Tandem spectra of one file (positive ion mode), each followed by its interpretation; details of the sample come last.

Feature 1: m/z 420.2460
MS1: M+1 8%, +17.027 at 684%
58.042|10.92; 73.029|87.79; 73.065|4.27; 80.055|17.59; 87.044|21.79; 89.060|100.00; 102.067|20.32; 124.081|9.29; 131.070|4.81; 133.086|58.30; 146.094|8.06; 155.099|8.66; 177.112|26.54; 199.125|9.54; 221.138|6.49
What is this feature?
Small ions: 89.060 C4H9O2+, 87.044 C4H7O2+, 73.029 C3H5O2+. Possible markers: 89.060 (polyethylene glycol unit). No confident formula. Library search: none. RT 8.9 min. Energy setting: 30.

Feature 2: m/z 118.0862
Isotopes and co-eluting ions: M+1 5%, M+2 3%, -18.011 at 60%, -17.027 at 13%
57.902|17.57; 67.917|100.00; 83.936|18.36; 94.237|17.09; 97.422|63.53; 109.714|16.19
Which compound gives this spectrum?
Composition C5H12NO2+; not identified further. Some main peaks are unassigned, so the spectrum may be mixed. RT 8.9 min. Energy setting: 30.

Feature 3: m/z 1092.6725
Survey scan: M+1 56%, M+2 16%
87.044|30.57 [C4H7O2+]; 89.060|100.00 [C4H9O2+]; 131.070|5.43 [C6H11O3+]; 133.086|47.90; 175.096|4.82 [C8H15O4+]; 177.112|15.10 [C8H17O4+]; 1075.648|21.81 [C48H99O25+ loss of NH3]; 1092.673|60.35 [C48H102NO25+ (precursor)]
What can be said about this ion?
[M+NH4]+ of C48H98O25; best candidate, uncertain: OCCOCCOCCOCCOCCOCCOCCOCCOCCOCCOCCOCCOCCOCCOCCOCCOCCOCCOCCOCCOCCOCCOCCOCCO. Estimated probability 0.70. RT 8.9 min. Energy setting: 30.
Candidates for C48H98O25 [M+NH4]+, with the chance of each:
- OCCOCCOCCOCCOCCOCCOCCOCCOCCOCCOCCOCCOCCOCCOCCOCCOCCOCCOCCOCCOCCOCCOCCOCCO: 0.70
- something else: 0.30

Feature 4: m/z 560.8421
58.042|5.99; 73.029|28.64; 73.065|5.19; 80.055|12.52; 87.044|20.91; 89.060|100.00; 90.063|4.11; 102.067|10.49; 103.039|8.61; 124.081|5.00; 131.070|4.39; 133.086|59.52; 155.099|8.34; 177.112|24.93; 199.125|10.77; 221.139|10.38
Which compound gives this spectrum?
Small ions: 103.039 C4H7O3+, 89.060 C4H9O2+, 87.044 C4H7O2+, 73.065 C4H9O+, 73.029 C3H5O2+. Possible markers: 89.060 (polyethylene glycol unit). No confident formula. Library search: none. The spectrum may be mixed. RT 8.9 min. Energy setting: 30.

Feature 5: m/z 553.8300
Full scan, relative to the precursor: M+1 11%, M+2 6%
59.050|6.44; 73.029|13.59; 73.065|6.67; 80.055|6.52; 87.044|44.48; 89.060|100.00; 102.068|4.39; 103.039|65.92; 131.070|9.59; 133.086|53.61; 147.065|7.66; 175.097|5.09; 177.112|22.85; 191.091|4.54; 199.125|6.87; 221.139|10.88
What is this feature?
Reads as multiply charged ion. Another ion of the same compound would help confirm this. Estimated probability 0.90. RT 8.9 min. Energy setting: 30.

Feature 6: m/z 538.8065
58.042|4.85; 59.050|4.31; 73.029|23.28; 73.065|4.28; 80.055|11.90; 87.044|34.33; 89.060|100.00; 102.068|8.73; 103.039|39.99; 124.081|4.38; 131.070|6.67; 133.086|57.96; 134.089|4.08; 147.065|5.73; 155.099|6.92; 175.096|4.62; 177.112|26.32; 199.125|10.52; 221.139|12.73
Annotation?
Small ions: 147.065 C6H11O4+, 131.070 C6H11O3+, 103.039 C4H7O3+, 89.060 C4H9O2+, 87.044 C4H7O2+, 73.029 C3H5O2+. Possible markers: 89.060 (polyethylene glycol unit). No confident formula. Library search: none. The spectrum may be mixed. RT 8.9 min. Energy setting: 30.

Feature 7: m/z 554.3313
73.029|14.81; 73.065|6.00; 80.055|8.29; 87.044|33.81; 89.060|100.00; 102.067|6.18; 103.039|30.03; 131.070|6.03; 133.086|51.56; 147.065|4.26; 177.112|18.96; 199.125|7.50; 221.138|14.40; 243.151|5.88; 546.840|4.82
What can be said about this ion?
Tentative formulas, best first: C29H48NO9+ (77% of fragment height). Under C29H48NO9+: main product ions: 221.138 C10H21O5+, 177.112 C8H17O4+, 147.065 C6H11O4+, 131.070 C6H11O3+, 103.039 C4H7O3+, 89.060 C4H9O2+, 87.044 C4H7O2+, 73.065 C4H9O+, 73.029 C3H5O2+. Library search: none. The spectrum may be mixed. RT 8.9 min. Energy setting: 30.

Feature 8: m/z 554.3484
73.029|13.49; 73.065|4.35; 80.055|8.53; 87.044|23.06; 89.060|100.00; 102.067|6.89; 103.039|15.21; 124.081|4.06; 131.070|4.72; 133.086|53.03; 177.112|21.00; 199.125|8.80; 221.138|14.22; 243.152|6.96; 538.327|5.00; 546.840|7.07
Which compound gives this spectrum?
Small ions: 103.039 C4H7O3+, 89.060 C4H9O2+, 87.044 C4H7O2+, 73.029 C3H5O2+. Possible markers: 89.060 (polyethylene glycol unit). No confident formula. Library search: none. The spectrum may be mixed. RT 8.9 min. Energy setting: 30.

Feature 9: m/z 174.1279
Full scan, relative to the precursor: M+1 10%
59.968|1.43; 87.044|3.43; 118.065|6.10 [C8H8N+ loss of C4H8]; 132.081|19.24 [C9H10N+ loss of C3H6]; 144.081|2.05 [C10H10N+ loss of C2H6]; 145.088|3.23 [C10H11N+•]; 151.939|1.79; 159.104|4.30 [C11H13N+•]; 174.128|100.00 [C12H16N+ (precursor)]
What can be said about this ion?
[M+H]+ of C12H15N; probably 2,2,4-Trimethyl-1,2-dihydroquinoline, CC1=CC(C)(C)Nc2ccccc21 or a near isomer. Estimated probability 0.74. RT 8.9 min. Energy setting: 30.
Candidates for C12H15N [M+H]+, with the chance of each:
- 2,2,4-Trimethyl-1,2-dihydroquinoline, CC1=CC(C)(C)Nc2ccccc21: 0.40
- something else: 0.60

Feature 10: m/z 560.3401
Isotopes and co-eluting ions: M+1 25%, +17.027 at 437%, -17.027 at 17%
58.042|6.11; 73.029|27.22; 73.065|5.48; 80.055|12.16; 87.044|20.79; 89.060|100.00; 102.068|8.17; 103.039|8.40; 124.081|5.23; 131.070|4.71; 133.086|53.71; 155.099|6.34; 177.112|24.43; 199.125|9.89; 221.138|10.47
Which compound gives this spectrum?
Reads as multiply charged ion. Another ion of the same compound would help confirm this. Estimated probability 0.90. RT 8.9 min. Energy setting: 30.

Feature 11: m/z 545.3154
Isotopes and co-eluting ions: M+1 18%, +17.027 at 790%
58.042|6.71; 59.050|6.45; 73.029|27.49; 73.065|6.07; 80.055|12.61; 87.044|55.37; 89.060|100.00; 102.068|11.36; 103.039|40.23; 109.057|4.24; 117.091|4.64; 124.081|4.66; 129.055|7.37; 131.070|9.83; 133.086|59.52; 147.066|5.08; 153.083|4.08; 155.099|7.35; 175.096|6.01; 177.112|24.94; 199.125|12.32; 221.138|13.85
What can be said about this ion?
Small ions: 131.070 C6H11O3+, 129.055 C6H9O3+, 103.039 C4H7O3+, 89.060 C4H9O2+, 87.044 C4H7O2+, 73.065 C4H9O+, 73.029 C3H5O2+, 59.050 C3H7O+. Possible markers: 89.060 (polyethylene glycol unit). Tentative formulas, best first: C24H49O13+ (85% of fragment height). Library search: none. RT 8.9 min. Energy setting: 30.

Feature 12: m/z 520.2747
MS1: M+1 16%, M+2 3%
87.044|14.88 [C4H7O2+]; 89.060|17.36 [C4H9O2+]; 103.039|7.32 [C4H7O3+]; 133.086|11.10; 149.023|4.10 [C8H5O3+]; 193.048|10.83; 237.051|4.21; 237.076|100.00 [C12H13O5+]; 238.079|6.81; 281.102|4.66 [C14H17O6+]; 475.217|26.12 [C22H35O11+ loss of C2H7N]; 476.223|4.56; 520.274|85.55 [C24H42NO11+ (precursor)]
Which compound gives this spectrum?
Tentative composition C24H42NO11+. Estimated probability 0.72. RT 8.9 min. Energy setting: 30.

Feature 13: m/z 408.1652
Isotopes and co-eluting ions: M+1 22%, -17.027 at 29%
73.029|17.44 [C3H5O2+]; 74.061|4.10; 87.044|8.14 [C4H7O2+]; 89.060|13.79 [C4H9O2+]; 133.086|7.11; 271.097|12.30 [C16H15O4+ loss of C4H11NO4]; 281.082|12.05; 313.107|59.62 [C18H17O5+ loss of C2H9NO3]; 355.118|100.00 [C20H19O6+ loss of 2 H2O + NH3]; 356.122|8.26; 373.128|49.10 [C20H21O7+ loss of H2O + NH3]
What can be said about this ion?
[M+NH4]+ of C20H22O8; best candidate, uncertain: COc1cc(CCC(=O)O)cc(-c2cc(CCC(=O)O)cc(OC)c2O)c1O. Likely class: Phenylpropanoic acids. Estimated probability 0.61. RT 8.9 min. Energy setting: 30.
Candidates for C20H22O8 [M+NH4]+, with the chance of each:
- COc1cc(CCC(=O)O)cc(-c2cc(CCC(=O)O)cc(OC)c2O)c1O: 0.61
- something else: 0.39

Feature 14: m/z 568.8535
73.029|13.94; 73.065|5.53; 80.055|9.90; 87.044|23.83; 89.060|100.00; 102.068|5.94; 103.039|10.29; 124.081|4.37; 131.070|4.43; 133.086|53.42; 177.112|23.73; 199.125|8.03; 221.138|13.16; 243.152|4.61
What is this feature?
Reads as multiply charged ion. Another ion of the same compound would help confirm this. Estimated probability 0.90. The spectrum may be mixed. RT 8.9 min. Energy setting: 30.

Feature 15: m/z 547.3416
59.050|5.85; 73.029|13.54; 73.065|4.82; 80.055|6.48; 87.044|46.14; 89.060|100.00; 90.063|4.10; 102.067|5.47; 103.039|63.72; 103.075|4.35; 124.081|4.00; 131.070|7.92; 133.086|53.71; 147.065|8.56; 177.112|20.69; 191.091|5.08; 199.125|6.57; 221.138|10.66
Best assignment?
Small ions: 131.070 C6H11O3+, 103.039 C4H7O3+, 89.060 C4H9O2+, 87.044 C4H7O2+, 73.029 C3H5O2+, 59.050 C3H7O+. Possible markers: 89.060 (polyethylene glycol unit). No confident formula. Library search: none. The spectrum may be mixed. RT 8.9 min. Energy setting: 30.

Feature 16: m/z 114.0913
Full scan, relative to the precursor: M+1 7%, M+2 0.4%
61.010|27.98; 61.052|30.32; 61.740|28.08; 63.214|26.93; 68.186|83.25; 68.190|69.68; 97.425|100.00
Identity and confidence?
Tentative composition C6H12NO+. A better scan would help confirm this. Some main peaks are unassigned, so the spectrum may be mixed. RT 8.9 min. Energy setting: 30.

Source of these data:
Instrument: Thermo Scientific Q Exactive Plus
Accession: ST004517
